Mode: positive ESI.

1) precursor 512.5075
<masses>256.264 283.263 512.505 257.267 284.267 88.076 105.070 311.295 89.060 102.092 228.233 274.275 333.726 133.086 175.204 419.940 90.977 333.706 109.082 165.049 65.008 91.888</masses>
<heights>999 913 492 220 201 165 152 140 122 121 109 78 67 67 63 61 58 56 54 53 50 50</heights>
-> Not annotated. tR 422 s.

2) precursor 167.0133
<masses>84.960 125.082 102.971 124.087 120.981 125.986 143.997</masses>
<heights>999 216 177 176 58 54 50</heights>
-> Reads as inorganic or metal-containing ion. Confidence 0.80. tR 441 s.

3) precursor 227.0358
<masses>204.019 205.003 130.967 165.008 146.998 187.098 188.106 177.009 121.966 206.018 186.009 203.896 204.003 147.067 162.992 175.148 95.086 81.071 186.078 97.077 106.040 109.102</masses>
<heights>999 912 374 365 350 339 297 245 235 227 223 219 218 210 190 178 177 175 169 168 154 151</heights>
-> Unassigned. tR 460 s.

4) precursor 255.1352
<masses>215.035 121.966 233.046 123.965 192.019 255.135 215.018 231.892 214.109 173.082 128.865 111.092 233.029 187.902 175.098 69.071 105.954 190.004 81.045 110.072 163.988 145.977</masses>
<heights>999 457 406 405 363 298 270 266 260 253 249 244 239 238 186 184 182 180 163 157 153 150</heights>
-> Best ion formula, uncertain: C13H15N6+. Another ion of the same compound would help confirm this. Some main peaks are unassigned, so the spectrum may be mixed. tR 475 s.

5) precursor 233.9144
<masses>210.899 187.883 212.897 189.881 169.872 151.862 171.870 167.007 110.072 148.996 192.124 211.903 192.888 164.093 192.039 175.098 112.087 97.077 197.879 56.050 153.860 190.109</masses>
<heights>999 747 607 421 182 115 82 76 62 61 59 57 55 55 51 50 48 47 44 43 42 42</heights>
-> Reads as inorganic or metal-containing ion. Confidence 0.80. tR 475 s.

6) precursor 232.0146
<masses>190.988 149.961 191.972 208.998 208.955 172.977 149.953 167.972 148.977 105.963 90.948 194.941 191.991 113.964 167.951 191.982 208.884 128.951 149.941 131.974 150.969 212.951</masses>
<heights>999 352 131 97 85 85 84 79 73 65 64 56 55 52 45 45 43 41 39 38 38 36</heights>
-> Reads as inorganic or metal-containing ion. Confidence 0.80. tR 524 s.

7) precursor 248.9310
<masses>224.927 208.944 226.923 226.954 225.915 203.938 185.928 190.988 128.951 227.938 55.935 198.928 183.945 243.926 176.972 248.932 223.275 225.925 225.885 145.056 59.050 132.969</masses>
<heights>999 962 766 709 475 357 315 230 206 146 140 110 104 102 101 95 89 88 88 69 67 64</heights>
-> Reads as inorganic or metal-containing ion. Confidence 0.80. tR 526 s.

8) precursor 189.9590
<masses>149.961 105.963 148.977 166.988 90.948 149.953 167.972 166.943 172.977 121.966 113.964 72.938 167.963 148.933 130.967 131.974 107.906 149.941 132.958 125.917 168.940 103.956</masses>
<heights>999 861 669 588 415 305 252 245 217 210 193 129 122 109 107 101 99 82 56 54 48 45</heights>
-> Reads as inorganic or metal-containing ion. Confidence 0.80. tR 534 s.

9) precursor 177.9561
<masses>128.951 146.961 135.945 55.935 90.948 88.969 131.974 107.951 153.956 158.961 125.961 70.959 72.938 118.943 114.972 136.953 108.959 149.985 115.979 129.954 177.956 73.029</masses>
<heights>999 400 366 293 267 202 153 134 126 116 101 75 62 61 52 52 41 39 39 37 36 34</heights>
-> Reads as inorganic or metal-containing ion. Confidence 0.80. tR 535 s.

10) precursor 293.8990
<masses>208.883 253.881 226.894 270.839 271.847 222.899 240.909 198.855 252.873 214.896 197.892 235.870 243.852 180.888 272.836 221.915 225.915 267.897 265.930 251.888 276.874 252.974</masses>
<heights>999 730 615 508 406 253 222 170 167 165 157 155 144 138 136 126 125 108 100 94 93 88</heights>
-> Reads as inorganic or metal-containing ion. Confidence 0.80. tR 541 s.

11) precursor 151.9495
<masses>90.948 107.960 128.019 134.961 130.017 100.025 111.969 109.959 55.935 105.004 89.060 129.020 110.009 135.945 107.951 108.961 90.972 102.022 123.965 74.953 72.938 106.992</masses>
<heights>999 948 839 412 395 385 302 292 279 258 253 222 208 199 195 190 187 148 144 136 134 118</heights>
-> Mass differences fit CO2 to 107.960. tR 545 s.

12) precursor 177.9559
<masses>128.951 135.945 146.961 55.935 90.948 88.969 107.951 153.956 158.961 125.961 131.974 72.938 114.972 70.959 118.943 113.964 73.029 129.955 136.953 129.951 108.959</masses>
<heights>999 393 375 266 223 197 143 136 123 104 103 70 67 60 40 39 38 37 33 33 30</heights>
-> Reads as inorganic or metal-containing ion. Confidence 0.80. tR 585 s.

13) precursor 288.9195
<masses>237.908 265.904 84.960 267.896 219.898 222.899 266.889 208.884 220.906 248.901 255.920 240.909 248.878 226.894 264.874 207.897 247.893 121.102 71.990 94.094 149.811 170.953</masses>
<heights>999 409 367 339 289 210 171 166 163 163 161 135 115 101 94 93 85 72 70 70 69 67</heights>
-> Reads as inorganic or metal-containing ion. Confidence 0.80. tR 586 s.

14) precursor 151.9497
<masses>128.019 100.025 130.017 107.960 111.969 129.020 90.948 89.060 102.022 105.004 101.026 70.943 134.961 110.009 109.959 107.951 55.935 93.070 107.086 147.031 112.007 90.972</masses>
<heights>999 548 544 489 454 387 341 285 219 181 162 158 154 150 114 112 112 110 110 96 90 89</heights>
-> Mass differences fit CO2 to 107.960. tR 588 s.

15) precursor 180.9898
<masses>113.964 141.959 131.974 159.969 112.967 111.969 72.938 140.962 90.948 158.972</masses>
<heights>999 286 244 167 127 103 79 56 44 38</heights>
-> Reads as inorganic or metal-containing ion. Confidence 0.80. tR 590 s.

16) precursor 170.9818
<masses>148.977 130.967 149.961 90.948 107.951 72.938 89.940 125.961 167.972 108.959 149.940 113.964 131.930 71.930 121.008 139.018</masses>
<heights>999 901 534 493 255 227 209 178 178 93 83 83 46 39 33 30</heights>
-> Reads as inorganic or metal-containing ion. Confidence 0.80. tR 593 s.

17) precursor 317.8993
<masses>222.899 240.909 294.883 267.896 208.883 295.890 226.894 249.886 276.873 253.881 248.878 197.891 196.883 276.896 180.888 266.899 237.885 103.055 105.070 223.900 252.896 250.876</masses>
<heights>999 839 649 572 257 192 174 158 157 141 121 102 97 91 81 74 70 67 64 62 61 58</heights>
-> Reads as inorganic or metal-containing ion. Confidence 0.80. tR 599 s.

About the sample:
Acquired on: Q Exactive
Study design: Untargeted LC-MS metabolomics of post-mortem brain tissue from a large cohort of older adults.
Run type: standard
Material: standard mix
Data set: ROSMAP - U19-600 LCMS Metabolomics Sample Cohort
